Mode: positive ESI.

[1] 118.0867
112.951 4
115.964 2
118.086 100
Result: Ion formula probably C5H12NO2+. A better scan would help confirm this. Elutes at 6.6 min.

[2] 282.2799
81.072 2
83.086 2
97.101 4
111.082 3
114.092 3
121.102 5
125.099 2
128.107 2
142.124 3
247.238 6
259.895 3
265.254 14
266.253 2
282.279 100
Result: A weak lead: FA 18:1 amide, C18H35NO, [M+H]+. Confidence 0.57. Elutes at 6.4 min.
Peak formulas, by exact mass: m/z 83.086 C6H11+; m/z 97.101 C7H13+; m/z 114.092 C6H12NO+; m/z 121.102 C9H13+; m/z 128.107 C7H14NO+; m/z 142.124 C8H16NO+; m/z 265.254 C18H33O+ (loss of NH3); m/z 282.279 precursor

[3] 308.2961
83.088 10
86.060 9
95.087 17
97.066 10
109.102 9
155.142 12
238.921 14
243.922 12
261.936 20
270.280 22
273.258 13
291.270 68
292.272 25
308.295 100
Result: Ion formula probably C20H38NO+. Confidence 0.83. Elutes at 6.8 min.
Peak formulas, by exact mass: m/z 86.060 C4H8NO+; m/z 95.087 C7H11+; m/z 109.102 C8H13+; m/z 270.280 C17H36NO+ (loss of C3H2); m/z 273.258 C20H33+ (loss of H2O + NH3); m/z 291.270 C20H35O+ (loss of NH3); m/z 308.295 precursor

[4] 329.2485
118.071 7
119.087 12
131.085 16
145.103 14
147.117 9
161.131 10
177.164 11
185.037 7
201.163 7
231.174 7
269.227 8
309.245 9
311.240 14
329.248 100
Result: The ion is C22H33O2+. Elutes at 6.5 min.

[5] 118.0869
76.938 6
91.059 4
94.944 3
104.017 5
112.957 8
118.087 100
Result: Ion formula probably C5H12NO2+. Elutes at 5.9 min.

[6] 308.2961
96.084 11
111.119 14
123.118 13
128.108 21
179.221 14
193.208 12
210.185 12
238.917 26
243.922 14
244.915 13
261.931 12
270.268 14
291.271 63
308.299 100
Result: Precursor loses NH3 to 291.271. Elutes at 6.8 min.

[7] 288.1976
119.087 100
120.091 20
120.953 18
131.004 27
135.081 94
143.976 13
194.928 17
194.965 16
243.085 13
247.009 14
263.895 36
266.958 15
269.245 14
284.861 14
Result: Ion formula probably C18H26NO2+. Much of the strong signal is not assigned to this ion. Elutes at 5.9 min.

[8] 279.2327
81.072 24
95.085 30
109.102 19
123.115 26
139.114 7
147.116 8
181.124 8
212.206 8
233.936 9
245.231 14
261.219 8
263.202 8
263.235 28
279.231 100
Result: The ion is C18H31O2+. Elutes at 6.0 min.

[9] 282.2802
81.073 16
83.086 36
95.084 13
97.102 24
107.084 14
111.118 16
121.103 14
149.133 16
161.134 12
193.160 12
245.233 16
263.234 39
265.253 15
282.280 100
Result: The ion is C18H36NO+. Elutes at 6.8 min.

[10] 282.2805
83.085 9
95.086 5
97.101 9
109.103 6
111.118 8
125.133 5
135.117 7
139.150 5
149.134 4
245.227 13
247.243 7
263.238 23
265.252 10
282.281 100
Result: The ion is C18H36NO+. Confidence 0.98. Elutes at 6.8 min.
Peak formulas, by exact mass: m/z 83.085 C6H11+; m/z 95.086 C7H11+; m/z 97.101 C7H13+; m/z 111.118 C8H15+; m/z 125.133 C9H17+; m/z 135.117 C10H15+; m/z 149.134 C11H17+; m/z 247.243 C18H31+ (loss of H2O + NH3); m/z 265.252 C18H33O+ (loss of NH3); m/z 282.281 precursor

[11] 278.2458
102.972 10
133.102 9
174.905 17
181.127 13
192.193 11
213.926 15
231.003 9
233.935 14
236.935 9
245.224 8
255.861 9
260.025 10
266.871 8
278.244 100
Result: Ion formula probably C16H33NNaO+. This ion alone may not settle the call. Elutes at 6.2 min.

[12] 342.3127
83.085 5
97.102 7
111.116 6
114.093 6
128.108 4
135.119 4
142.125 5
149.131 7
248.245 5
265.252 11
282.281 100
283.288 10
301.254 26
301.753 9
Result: Formula candidates: C19H40N3O2+ 0.11. Elutes at 6.5 min.

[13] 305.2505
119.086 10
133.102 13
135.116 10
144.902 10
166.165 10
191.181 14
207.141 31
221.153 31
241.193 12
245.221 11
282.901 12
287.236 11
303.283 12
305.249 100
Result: Ion formula probably C20H33O2+. A better scan would help confirm this. Elutes at 6.7 min.

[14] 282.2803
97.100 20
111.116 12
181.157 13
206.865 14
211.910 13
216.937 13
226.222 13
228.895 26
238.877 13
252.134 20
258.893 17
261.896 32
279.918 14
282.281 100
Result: Ion formula probably C18H36NO+. Much of the strong signal is not assigned to this ion. Elutes at 6.4 min.

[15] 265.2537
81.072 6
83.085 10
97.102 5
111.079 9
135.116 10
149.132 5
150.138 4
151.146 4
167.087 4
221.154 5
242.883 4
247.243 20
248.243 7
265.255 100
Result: The ion is C18H33O+. Elutes at 6.5 min.

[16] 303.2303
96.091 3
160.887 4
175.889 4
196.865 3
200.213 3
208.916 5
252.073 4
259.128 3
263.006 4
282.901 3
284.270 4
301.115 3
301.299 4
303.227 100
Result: The ion is C18H32NaO2+. This ion alone may not settle the call. Elutes at 6.8 min.

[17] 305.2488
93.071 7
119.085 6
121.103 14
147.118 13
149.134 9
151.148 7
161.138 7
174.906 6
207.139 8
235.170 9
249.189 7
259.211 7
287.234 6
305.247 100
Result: The ion is C20H33O2+. Elutes at 6.6 min.

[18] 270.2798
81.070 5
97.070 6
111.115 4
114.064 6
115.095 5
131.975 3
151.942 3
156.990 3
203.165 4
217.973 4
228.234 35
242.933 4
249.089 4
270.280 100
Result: Ion formula probably C17H36NO+. Confidence 0.79. Elutes at 6.6 min.
Chance of each structure for C17H35NO [M+H]+: N-(propan-2-yl)tetradecanamide, CCCCCCCCCCCCCC(=O)NC(C)C: 0.13; Capsi-amide, CC(=O)NCCCCCCCCCCCCC(C)C: 0.09; 12-methyl-N-propan-2-yltridecanamide, CC(C)CCCCCCCCCCC(=O)NC(C)C: 0.06; something else: 0.72
Peak formulas, by exact mass: m/z 81.070 C6H9+; m/z 228.234 C14H30NO+ (loss of C3H6); m/z 270.280 precursor

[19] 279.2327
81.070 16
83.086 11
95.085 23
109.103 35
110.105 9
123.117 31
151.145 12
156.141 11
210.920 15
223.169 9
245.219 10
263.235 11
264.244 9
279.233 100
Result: The ion is C18H31O2+. Elutes at 6.0 min.

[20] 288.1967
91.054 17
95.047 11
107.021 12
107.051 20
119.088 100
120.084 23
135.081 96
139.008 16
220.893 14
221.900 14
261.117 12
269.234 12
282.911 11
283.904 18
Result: Ion formula probably C18H26NO2+. Much of the strong signal is not assigned to this ion. Elutes at 5.9 min.

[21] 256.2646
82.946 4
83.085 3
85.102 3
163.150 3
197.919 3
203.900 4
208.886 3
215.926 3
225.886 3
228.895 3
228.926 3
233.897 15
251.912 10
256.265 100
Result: Ion formula probably C16H34NO+. A better scan would help confirm this. Elutes at 6.1 min.

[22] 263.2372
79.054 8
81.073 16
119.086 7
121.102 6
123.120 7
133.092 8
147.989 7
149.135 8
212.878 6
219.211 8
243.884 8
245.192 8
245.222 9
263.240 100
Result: Unknown. Elutes at 6.7 min.

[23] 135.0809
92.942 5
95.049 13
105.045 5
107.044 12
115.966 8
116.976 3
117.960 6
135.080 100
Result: Ion formula probably C9H11O+. A better scan would help confirm this. Elutes at 5.9 min.

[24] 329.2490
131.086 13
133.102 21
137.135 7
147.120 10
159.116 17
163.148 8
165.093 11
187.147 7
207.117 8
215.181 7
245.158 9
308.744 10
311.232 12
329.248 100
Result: Ion formula probably C22H33O2+. Elutes at 6.5 min.

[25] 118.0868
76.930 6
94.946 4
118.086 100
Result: Ion formula probably C5H12NO2+. Elutes at 6.6 min.

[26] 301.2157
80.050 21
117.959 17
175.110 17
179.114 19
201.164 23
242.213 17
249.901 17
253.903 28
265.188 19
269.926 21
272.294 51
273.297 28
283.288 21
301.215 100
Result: The ion is C18H30NaO2+. This ion alone may not settle the call. Elutes at 6.0 min.

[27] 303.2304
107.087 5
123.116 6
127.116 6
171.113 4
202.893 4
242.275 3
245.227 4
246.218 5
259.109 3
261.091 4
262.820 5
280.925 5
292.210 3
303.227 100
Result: The ion is C18H32NaO2+. This ion alone may not settle the call. Elutes at 6.7 min.

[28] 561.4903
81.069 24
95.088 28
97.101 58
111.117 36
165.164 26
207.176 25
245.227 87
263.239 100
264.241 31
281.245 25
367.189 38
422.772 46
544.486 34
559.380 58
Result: Ion formula probably C36H65O4+. Much of the strong signal is not assigned to this ion. Elutes at 6.8 min.

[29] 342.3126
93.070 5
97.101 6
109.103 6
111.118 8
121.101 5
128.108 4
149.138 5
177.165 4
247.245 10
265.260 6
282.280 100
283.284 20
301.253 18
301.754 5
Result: Formula candidates: C19H40N3O2+ 0.11. Elutes at 6.5 min.

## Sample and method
Organism: Mus musculus
Instrument: maXis
Preparation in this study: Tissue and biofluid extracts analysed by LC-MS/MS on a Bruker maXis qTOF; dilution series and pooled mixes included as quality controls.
This injection: material: serum; treatment: poly I:C, Streptococcus
Data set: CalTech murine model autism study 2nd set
